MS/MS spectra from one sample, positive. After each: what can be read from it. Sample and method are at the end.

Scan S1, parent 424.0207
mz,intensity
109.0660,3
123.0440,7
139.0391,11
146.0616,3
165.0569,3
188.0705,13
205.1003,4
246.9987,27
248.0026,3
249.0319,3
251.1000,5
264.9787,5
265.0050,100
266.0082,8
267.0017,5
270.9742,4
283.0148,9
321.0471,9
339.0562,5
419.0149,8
Fragments with one fitting formula: 139.0391 C7H7O3+, 123.0440 C7H7O2+. Elutes at 65 s.

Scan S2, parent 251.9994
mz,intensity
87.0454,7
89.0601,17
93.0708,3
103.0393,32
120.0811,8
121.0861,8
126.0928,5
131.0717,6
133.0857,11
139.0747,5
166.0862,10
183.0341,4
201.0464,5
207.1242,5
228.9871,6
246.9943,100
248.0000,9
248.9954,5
Unassigned. Elutes at 67 s.

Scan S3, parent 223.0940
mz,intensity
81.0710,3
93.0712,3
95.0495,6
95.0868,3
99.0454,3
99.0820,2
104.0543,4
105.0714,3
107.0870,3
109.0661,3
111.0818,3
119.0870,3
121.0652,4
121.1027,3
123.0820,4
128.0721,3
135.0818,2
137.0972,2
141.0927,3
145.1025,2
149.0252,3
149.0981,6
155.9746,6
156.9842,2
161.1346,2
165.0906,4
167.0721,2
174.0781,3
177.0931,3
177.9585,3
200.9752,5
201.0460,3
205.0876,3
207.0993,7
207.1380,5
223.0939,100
Fragments with one fitting formula: 95.0495 C6H7O+. Elutes at 86 s.

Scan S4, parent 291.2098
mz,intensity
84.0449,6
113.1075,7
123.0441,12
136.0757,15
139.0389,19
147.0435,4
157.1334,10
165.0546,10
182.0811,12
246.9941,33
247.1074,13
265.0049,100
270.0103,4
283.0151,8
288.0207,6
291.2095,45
Fragments with one fitting formula: 113.1075 C6H13N2+, 84.0449 C4H6NO+. Elutes at 72 s.

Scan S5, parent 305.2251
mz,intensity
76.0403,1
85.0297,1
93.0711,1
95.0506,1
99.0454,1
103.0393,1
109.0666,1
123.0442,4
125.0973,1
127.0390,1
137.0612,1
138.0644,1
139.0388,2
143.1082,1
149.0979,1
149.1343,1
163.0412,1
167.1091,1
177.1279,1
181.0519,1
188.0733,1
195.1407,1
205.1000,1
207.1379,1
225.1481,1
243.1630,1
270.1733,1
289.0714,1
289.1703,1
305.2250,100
Fragments with one fitting formula: 103.0393 C4H7O3+. Elutes at 100 s.

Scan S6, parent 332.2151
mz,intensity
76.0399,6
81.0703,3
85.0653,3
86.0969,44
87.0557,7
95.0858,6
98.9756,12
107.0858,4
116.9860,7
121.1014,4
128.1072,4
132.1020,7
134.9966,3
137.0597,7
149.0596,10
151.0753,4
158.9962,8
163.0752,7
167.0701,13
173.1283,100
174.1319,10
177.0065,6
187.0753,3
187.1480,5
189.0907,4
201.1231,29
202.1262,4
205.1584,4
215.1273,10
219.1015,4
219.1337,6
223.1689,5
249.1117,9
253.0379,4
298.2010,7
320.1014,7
Fragments with one fitting formula: 132.1020 C6H14NO2+, 95.0858 C7H11+, 87.0557 C3H7N2O+, 86.0969 C5H12N+, 76.0399 C2H6NO2+. Possible markers: 86.0969 (leucine or isoleucine immonium). Elutes at 139 s.

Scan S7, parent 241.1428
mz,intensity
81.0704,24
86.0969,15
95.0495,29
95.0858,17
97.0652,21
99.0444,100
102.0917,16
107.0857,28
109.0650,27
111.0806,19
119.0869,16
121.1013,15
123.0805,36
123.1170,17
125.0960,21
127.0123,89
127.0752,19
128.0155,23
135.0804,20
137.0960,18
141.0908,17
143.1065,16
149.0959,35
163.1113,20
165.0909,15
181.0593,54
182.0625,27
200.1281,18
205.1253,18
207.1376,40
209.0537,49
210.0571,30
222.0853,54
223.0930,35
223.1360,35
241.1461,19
Precursor loses C6H10O4 to 95.0858. Fragments with one fitting formula: 123.0805 C8H11O+, 111.0806 C7H11O+, 109.0650 C7H9O+, 107.0857 C8H11+, 99.0444 C5H7O2+, 97.0652 C6H9O+, 95.0495 C6H7O+, 81.0704 C6H9+. Elutes at 128 s.

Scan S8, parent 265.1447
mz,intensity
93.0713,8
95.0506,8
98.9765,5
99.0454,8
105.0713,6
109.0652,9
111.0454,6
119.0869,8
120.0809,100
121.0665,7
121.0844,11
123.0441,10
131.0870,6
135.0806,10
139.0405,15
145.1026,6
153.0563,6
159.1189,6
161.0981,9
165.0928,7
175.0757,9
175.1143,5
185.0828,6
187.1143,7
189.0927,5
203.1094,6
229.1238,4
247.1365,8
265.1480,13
Fragments with one fitting formula: 135.0806 C9H11O+, 123.0441 C7H7O2+, 109.0652 C7H9O+. Tentative formulas, best first: C16H17N4+, score 0.24. Elutes at 88 s.

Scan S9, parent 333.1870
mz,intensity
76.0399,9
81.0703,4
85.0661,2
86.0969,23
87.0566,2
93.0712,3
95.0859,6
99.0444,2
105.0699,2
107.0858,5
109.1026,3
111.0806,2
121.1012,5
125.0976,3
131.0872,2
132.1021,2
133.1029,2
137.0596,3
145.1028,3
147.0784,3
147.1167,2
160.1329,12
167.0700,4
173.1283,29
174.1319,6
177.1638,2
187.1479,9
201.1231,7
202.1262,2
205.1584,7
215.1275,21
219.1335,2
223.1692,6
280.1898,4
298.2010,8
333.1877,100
Fragments with one fitting formula: 121.1012 C9H13+, 111.0806 C7H11O+, 107.0858 C8H11+, 99.0444 C5H7O2+, 95.0859 C7H11+, 86.0969 C5H12N+, 81.0703 C6H9+, 76.0399 C2H6NO2+. Possible markers: 86.0969 (leucine or isoleucine immonium). Elutes at 137 s.

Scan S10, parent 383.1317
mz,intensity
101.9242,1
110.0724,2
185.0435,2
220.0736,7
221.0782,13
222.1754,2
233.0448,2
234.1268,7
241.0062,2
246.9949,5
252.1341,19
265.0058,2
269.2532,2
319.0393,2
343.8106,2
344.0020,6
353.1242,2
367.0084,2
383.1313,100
Precursor loses C6H10O5 to 221.0782. Composition C16H24NaO9+; not identified further. This scan alone may not settle the call. Elutes at 90 s.

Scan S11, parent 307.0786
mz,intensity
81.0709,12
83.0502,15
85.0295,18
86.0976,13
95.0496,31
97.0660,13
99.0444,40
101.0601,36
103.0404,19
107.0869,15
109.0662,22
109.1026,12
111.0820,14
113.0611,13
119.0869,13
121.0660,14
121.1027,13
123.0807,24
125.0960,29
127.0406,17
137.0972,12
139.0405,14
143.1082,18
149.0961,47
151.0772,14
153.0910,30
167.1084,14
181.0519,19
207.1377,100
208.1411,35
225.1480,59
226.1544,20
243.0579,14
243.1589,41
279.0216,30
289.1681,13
Fragments with one fitting formula: 149.0961 C10H13O+, 123.0807 C8H11O+, 101.0601 C5H9O2+, 99.0444 C5H7O2+, 95.0496 C6H7O+. Elutes at 124 s.

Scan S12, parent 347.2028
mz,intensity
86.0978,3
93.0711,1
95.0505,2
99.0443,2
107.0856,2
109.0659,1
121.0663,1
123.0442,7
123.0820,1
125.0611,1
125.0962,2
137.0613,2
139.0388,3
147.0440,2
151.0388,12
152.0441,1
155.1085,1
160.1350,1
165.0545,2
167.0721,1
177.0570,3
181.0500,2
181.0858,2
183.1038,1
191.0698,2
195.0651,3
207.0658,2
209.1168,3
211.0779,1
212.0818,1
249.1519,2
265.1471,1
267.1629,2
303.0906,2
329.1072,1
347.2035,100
Fragments with one fitting formula: 125.0962 C8H13O+, 123.0442 C7H7O2+, 107.0856 C8H11+, 99.0443 C5H7O2+. Elutes at 144 s.

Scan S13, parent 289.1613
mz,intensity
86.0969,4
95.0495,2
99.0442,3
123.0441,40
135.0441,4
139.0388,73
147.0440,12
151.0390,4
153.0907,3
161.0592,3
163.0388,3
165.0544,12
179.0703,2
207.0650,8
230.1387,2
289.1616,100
Fragments with one fitting formula: 86.0969 C5H12N+. Elutes at 116 s.

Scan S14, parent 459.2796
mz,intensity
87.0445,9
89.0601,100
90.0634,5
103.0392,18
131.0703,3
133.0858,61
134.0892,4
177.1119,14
Assigned ions: 177.1119 C8H17O4+, 133.0858 C6H13O3+, 103.0392 C4H7O3+, 89.0601 C4H9O2+. Likely decaethylene glycol, OCCOCCOCCOCCOCCOCCOCCOCCOCCOCCO (C20H42O11, [M+H]+). Likely class: Organooxygen compounds. Confidence 0.90. Elutes at 134 s.
Chance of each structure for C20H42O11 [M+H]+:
0.90 decaethylene glycol, OCCOCCOCCOCCOCCOCCOCCOCCOCCOCCO
0.10 none of these

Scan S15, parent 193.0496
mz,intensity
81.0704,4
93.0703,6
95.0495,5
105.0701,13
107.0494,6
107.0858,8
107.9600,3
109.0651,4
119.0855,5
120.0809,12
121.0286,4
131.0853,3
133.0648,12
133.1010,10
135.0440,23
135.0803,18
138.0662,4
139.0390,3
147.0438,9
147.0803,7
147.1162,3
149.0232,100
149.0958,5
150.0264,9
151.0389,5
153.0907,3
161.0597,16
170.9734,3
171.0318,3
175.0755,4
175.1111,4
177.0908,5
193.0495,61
Tentative formulas, best first: C10H9O4+, score 0.87. The first would be C10H8O4 as [M+H]+. If C10H9O4+: peaks explained: 149.0232 C8H5O3+, 135.0440 C8H7O2+, 105.0701 C8H9+. Elutes at 124 s.

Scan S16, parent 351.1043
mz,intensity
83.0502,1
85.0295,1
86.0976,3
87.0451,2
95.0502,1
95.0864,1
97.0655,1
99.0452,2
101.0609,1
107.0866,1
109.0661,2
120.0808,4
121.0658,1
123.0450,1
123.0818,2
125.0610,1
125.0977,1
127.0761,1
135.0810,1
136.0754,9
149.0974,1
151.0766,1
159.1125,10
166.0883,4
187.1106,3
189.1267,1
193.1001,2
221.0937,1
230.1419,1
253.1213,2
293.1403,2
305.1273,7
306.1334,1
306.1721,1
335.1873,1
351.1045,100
Fragments with one fitting formula: 135.0810 C9H11O+, 127.0761 C7H11O2+, 120.0808 C8H10N+, 97.0655 C6H9O+. Possible markers: 120.0808 (phenylalanine immonium). Elutes at 126 s.

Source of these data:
Organism or sample type: Homo sapiens
Instrument: Q Exactive
Preparation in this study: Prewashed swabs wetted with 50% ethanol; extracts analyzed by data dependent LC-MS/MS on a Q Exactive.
Extract: 50% ethanol swab
Material: skin and surface swab
Project: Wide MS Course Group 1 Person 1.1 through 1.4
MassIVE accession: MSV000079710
